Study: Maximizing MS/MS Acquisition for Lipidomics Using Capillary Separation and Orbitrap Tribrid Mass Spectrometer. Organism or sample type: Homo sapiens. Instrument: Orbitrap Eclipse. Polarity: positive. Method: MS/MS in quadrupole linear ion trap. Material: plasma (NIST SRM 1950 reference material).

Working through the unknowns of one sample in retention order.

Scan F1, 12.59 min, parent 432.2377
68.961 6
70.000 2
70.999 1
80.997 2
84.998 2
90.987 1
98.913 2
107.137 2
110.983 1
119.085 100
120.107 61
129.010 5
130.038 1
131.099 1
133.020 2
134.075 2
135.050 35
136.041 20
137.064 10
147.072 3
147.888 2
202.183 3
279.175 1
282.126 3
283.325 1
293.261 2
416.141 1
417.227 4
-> Tentative composition C24H34NO6+. Some main peaks are unassigned, so the spectrum may be mixed.

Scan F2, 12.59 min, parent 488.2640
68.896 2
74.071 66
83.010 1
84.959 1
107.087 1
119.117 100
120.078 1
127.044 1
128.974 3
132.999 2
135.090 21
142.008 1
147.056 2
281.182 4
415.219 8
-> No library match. No formula scored well.

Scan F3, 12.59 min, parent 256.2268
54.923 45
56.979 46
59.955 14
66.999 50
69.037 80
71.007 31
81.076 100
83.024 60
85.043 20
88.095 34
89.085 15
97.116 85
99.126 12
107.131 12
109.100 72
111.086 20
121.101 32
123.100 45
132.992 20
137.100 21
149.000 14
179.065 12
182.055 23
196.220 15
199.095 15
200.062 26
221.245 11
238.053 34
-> Tentative composition C15H30NO2+. Some main peaks are unassigned, so the spectrum may be mixed.
